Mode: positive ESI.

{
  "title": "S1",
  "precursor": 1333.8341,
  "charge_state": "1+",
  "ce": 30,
  "peaks": [[148.196,3],[226.069,4,"C8H13NNaO5+"],[347.095,2,"C12H20NaO10+"],[365.106,3],[388.121,5,"C14H23NNaO10+"],[806.648,8],[968.700,55],[1130.754,9,"C58H109NNaO18+"],[1333.833,100,"C66H122N2NaO23+ (precursor)"]]
}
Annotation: [M+Na]+ of C66H122N2O23; a weak lead is CCCCCCCCCCCCCC=CC(O)C(COC1OC(CO)C(OC2OC(CO)C(O)C(OC3OC(CO)C(O)C(OC4OC(CO)C(O)C(O)C4O)C3NC(C)=O)C2O)C(O)C1O)NC(=O)CCCCCCCCCCCCCCCCCCCCC or something close to it. (p = 0.52). RT 6.2 min.

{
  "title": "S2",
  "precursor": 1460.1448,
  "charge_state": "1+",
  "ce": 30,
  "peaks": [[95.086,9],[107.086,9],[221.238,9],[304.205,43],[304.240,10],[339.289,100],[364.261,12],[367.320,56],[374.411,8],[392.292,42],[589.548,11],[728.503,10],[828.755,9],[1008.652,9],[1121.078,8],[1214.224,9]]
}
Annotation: Low-mass fragments fit 107.086 C8H11+, 95.086 C7H11+. No confident formula. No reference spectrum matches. RT 6.5 min.

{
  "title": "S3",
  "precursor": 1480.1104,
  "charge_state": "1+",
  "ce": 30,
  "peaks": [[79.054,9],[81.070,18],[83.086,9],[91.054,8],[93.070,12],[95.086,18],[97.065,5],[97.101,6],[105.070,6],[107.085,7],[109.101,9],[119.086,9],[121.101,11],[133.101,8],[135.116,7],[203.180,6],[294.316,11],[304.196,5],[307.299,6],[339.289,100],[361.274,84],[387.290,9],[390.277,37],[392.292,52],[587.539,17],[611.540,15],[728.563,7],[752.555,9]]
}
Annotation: Low-mass fragments fit 135.116 C10H15+, 133.101 C10H13+, 121.101 C9H13+, 119.086 C9H11+, 109.101 C8H13+, 107.085 C8H11+, 105.070 C8H9+, 97.101 C7H13+, 95.086 C7H11+, 93.070 C7H9+, 91.054 C7H7+, 83.086 C6H11+, 81.070 C6H9+, 79.054 C6H7+. No confident formula. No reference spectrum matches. RT 5.9 min.

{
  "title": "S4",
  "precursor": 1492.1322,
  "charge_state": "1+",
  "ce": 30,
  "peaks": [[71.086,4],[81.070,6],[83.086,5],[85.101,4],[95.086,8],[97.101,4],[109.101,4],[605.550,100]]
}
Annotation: Low-mass fragments fit 95.086 C7H11+, 83.086 C6H11+, 81.070 C6H9+. No confident formula. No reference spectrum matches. RT 6.2 min.

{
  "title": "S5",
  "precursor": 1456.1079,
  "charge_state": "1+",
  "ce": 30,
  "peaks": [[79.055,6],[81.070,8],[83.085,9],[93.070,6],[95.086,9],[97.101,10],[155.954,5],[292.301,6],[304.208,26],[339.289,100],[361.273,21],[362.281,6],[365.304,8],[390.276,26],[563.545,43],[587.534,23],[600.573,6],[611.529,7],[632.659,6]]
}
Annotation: Low-mass fragments fit 97.101 C7H13+, 95.086 C7H11+, 93.070 C7H9+, 83.085 C6H11+, 81.070 C6H9+, 79.055 C6H7+. No confident formula. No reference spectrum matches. RT 6.0 min.

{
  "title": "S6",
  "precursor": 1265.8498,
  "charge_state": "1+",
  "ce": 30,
  "peaks": [[252.269,7,"C17H34N+"],[264.269,100,"C18H34N+"],[274.094,4],[282.279,12,"C18H36NO+"],[304.212,9,"C15H30NO5+"],[614.623,10],[632.635,43],[794.690,16],[956.736,8]]
}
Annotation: [M+H]+ of C65H120N2O21; a weak lead is GM3 d18:1/24:0, CCCCCCCCCCCCCC=CC(O)C(COC1OC(CO)C(OC2OC(CO)C(O)C(OC3(C(=O)O)CC(O)C(NC(C)=O)C(C(O)C(O)CO)O3)C2O)C(O)C1O)NC(=O)CCCCCCCCCCCCCCCCCCCCCCC or something close to it. Likely class: Sphingolipids. (p = 0.64). RT 6.3 min.
Possible structures for C65H120N2O21 [M+H]+ (probability): GM3 d18:1/24:0, CCCCCCCCCCCCCC=CC(O)C(COC1OC(CO)C(OC2OC(CO)C(O)C(OC3(C(=O)O)CC(O)C(NC(C)=O)C(C(O)C(O)CO)O3)C2O)C(O)C1O)NC(=O)CCCCCCCCCCCCCCCCCCCCCCC: 0.64; none of these: 0.36

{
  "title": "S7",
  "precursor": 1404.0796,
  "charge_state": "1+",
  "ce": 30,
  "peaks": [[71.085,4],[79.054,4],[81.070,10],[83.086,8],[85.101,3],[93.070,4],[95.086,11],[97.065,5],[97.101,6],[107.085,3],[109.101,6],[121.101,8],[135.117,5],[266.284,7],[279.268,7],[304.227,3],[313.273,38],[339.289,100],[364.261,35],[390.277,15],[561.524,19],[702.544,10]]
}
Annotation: Low-mass fragments fit 121.101 C9H13+, 109.101 C8H13+, 97.101 C7H13+, 95.086 C7H11+, 83.086 C6H11+, 81.070 C6H9+. No confident formula. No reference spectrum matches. RT 5.9 min.

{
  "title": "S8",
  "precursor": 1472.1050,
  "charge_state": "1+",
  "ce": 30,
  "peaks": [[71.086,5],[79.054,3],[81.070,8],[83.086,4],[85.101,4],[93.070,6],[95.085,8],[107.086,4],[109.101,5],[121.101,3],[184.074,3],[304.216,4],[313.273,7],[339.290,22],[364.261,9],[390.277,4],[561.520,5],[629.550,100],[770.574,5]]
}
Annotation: Low-mass fragments fit 95.085 C7H11+, 93.070 C7H9+, 81.070 C6H9+. No confident formula. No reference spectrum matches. RT 5.9 min.

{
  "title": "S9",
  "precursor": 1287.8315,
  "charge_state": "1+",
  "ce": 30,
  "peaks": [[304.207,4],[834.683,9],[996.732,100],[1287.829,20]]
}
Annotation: [M+Na]+ of C65H120N2O21; a weak lead is GM3 d20:1/22:0, CCCCCCCCCCCCCCCC=CC(O)C(COC1OC(CO)C(OC2OC(CO)C(O)C(OC3(C(=O)O)CC(O)C(NC(C)=O)C(C(O)C(O)CO)O3)C2O)C(O)C1O)NC(=O)CCCCCCCCCCCCCCCCCCCCC or something close to it. (p = 0.51). RT 6.3 min.
Possible structures for C65H120N2O21 [M+Na]+ (probability): GM3 d18:1/24:0, CCCCCCCCCCCCCC=CC(O)C(COC1OC(CO)C(OC2OC(CO)C(O)C(OC3(C(=O)O)CC(O)C(NC(C)=O)C(C(O)C(O)CO)O3)C2O)C(O)C1O)NC(=O)CCCCCCCCCCCCCCCCCCCCCCC: 0.14; CCCCCCCCCCCCCCCCCCCCCC=CC(O)C(COC1OC(CO)C(OC2OC(CO)C(O)C(OC3(C(=O)O)CC(O)C(NC(C)=O)C(C(O)C(O)CO)O3)C2O)C(O)C1O)NC(=O)CCCCCCCCCCCCCCC: 0.05; CCCCCCCCCCCCCCCCCCCC=CC(O)C(COC1OC(CO)C(OC2OC(CO)C(O)C(OC3(C(=O)O)CC(O)C(NC(C)=O)C(C(O)C(O)CO)O3)C2O)C(O)C1O)NC(=O)CCCCCCCCCCCCCCCCC: 0.04; GM3 d20:1/22:0, CCCCCCCCCCCCCCCC=CC(O)C(COC1OC(CO)C(OC2OC(CO)C(O)C(OC3(C(=O)O)CC(O)C(NC(C)=O)C(C(O)C(O)CO)O3)C2O)C(O)C1O)NC(=O)CCCCCCCCCCCCCCCCCCCCC: 0.03; none of these: 0.74

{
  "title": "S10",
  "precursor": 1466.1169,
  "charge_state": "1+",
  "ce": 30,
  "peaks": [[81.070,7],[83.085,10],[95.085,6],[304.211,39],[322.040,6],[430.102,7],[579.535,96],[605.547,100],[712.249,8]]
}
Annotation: Low-mass fragments fit 95.085 C7H11+, 83.085 C6H11+, 81.070 C6H9+. No confident formula. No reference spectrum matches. RT 6.2 min.

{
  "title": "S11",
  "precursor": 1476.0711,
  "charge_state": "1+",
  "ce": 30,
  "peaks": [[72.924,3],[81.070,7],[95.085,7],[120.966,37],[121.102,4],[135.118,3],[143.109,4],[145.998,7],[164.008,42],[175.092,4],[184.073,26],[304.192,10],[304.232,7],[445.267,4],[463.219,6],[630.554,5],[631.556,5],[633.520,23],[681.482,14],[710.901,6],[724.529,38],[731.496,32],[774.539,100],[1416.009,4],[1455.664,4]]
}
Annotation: Low-mass fragments fit 95.085 C7H11+, 81.070 C6H9+. No confident formula. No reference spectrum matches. RT 5.9 min.

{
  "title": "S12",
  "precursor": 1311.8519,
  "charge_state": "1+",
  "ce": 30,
  "peaks": [[84.045,6,"C4H6NO+"],[126.055,17,"C6H8NO2+"],[144.065,7,"C6H10NO3+"],[186.076,8,"C8H12NO4+"],[204.087,30,"C8H14NO5+"],[252.268,10,"C17H34N+"],[264.269,100,"C18H34N+"],[282.280,12,"C18H36NO+"],[304.203,8],[586.591,13],[604.603,39],[605.551,7],[928.702,7],[1090.748,11,"C54H108NO20+"]]
}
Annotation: [M+H]+ of C66H122N2O23; a weak lead is GA1 d18:1/22:0, CCCCCCCCCCCCCC=CC(O)C(COC1OC(CO)C(OC2OC(CO)C(OC3OC(CO)C(O)C(OC4OC(CO)C(O)C(O)C4O)C3NC(C)=O)C(O)C2O)C(O)C1O)NC(=O)CCCCCCCCCCCCCCCCCCCCC or something close to it. (p = 0.53). RT 6.2 min.

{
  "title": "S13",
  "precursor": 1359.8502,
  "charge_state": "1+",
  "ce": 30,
  "peaks": [[151.086,3,"C8H11N2O+"],[226.069,5,"C8H13NNaO5+"],[347.095,3,"C12H20NaO10+"],[365.105,4],[388.121,5,"C14H23NNaO10+"],[832.663,9],[994.716,66],[1156.769,10,"C60H111NNaO18+"],[1359.849,100,"C68H124N2NaO23+ (precursor)"]]
}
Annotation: [M+Na]+ of C68H124N2O23; a weak lead is CCCCCCCCC=CCCCCCCCCCCCCCC(=O)NC(COC1OC(CO)C(OC2OC(CO)C(O)C(OC3OC(CO)C(O)C(OC4OC(CO)C(O)C(O)C4O)C3NC(C)=O)C2O)C(O)C1O)C(O)C=CCCCCCCCCCCCCC or something close to it. Likely class: Sphingolipids. (p = 0.51). RT 6.2 min.

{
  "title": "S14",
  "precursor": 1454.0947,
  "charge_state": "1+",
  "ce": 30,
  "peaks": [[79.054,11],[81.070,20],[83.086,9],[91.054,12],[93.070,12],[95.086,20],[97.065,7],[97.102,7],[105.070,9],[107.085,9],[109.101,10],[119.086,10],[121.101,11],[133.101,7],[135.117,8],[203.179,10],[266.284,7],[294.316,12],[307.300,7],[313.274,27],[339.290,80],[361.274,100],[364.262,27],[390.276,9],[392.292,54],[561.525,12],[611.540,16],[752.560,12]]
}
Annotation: Low-mass fragments fit 135.117 C10H15+, 133.101 C10H13+, 121.101 C9H13+, 119.086 C9H11+, 109.101 C8H13+, 107.085 C8H11+, 105.070 C8H9+, 97.102 C7H13+, 97.065 C6H9O+, 95.086 C7H11+, 93.070 C7H9+, 91.054 C7H7+, 83.086 C6H11+, 81.070 C6H9+, 79.054 C6H7+. No confident formula. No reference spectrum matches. RT 5.9 min.

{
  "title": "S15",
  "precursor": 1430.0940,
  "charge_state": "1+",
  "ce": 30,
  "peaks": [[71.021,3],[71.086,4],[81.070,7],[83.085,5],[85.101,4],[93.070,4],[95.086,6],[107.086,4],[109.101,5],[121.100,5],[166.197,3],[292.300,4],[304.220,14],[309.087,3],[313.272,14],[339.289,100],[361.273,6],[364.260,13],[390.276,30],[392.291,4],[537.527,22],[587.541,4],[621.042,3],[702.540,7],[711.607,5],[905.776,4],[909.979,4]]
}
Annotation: Low-mass fragments fit 95.086 C7H11+, 83.085 C6H11+, 81.070 C6H9+. No confident formula. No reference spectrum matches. RT 5.9 min.

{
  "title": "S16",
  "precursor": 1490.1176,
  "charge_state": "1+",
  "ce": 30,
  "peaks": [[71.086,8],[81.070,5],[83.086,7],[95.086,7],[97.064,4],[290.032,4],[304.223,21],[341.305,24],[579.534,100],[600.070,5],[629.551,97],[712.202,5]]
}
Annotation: Low-mass fragments fit 95.086 C7H11+, 83.086 C6H11+, 71.086 C5H11+. No confident formula. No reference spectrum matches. RT 6.1 min.

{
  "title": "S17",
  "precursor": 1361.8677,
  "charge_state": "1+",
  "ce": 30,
  "peaks": [[226.069,4,"C8H13NNaO5+"],[304.213,3],[347.096,3],[365.105,4],[388.121,5,"C14H23NNaO10+"],[834.679,8],[996.732,65],[1158.787,9],[1361.864,100,"C68H126N2NaO23+ (precursor)"]]
}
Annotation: Ion C68H126N2NaO23+, likely [M+Na]+ of C68H126N2O23; structure open. (p = 0.86). RT 6.8 min.
Possible structures for C68H126N2O23 [M+Na]+ (probability): iGb4Cer d18:1/24:0, CCCCCCCCCCCCCC=CC(O)C(COC1OC(CO)C(OC2OC(CO)C(O)C(OC3OC(CO)C(O)C(OC4OC(CO)C(O)C(O)C4NC(C)=O)C3O)C2O)C(O)C1O)NC(=O)CCCCCCCCCCCCCCCCCCCCCCC: 0.05; Gb4Cer d18:1/24:0, CCCCCCCCCCCCCC=CC(O)C(COC1OC(CO)C(OC2OC(CO)C(OC3OC(CO)C(O)C(OC4OC(CO)C(O)C(O)C4NC(C)=O)C3O)C(O)C2O)C(O)C1O)NC(=O)CCCCCCCCCCCCCCCCCCCCCCC: 0.05; none of these: 0.90

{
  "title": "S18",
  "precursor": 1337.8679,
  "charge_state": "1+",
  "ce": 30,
  "peaks": [[84.044,6,"C4H6NO+"],[126.055,19,"C6H8NO2+"],[138.055,4,"C7H8NO2+"],[144.066,6,"C6H10NO3+"],[186.077,9,"C8H12NO4+"],[204.087,35,"C8H14NO5+"],[252.268,10,"C17H34N+"],[264.269,100,"C18H34N+"],[282.278,13,"C18H36NO+"],[304.220,4],[612.606,13],[630.619,51],[792.667,5],[954.726,9,"C54H100NO12+"],[1116.773,15,"C60H110NO17+"],[1319.846,4]]
}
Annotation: [M+H]+ of C68H124N2O23; a weak lead is GA1 d18:1/24:1, CCCCCCCCC=CCCCCCCCCCCCCCC(=O)NC(COC1OC(CO)C(OC2OC(CO)C(OC3OC(CO)C(O)C(OC4OC(CO)C(O)C(O)C4O)C3NC(C)=O)C(O)C2O)C(O)C1O)C(O)C=CCCCCCCCCCCCCC or something close to it. (p = 0.53). RT 6.2 min.
Possible structures for C68H124N2O23 [M+H]+ (probability): Gb4Cer d18:1/24:1, CCCCCCCCC=CCCCCCCCCCCCCCC(=O)NC(COC1OC(CO)C(OC2OC(CO)C(OC3OC(CO)C(O)C(OC4OC(CO)C(O)C(O)C4NC(C)=O)C3O)C(O)C2O)C(O)C1O)C(O)C=CCCCCCCCCCCCCC: 0.11; GA1 d18:1/24:1, CCCCCCCCC=CCCCCCCCCCCCCCC(=O)NC(COC1OC(CO)C(OC2OC(CO)C(OC3OC(CO)C(O)C(OC4OC(CO)C(O)C(O)C4O)C3NC(C)=O)C(O)C2O)C(O)C1O)C(O)C=CCCCCCCCCCCCCC: 0.03; none of these: 0.86

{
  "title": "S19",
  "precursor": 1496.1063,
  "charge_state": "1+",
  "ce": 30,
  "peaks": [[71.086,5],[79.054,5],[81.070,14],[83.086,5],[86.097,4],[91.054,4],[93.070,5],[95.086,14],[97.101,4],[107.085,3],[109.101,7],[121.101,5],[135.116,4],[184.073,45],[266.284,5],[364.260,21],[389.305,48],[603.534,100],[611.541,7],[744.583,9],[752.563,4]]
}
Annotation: Low-mass fragments fit 109.101 C8H13+, 95.086 C7H11+, 81.070 C6H9+, 71.086 C5H11+. No confident formula. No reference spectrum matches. RT 5.7 min.

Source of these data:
Species: Homo sapiens
Instrument: Thermo Q Exactive HF hybrid Orbitrap
Material: iPSC-derived cardiomyocytes
Mass range: highmz
Time: 6 days
Treatment: fatty acid supplementation
Method: reversed phase C18, positive mode
Genotype: HADHA knockout
Title: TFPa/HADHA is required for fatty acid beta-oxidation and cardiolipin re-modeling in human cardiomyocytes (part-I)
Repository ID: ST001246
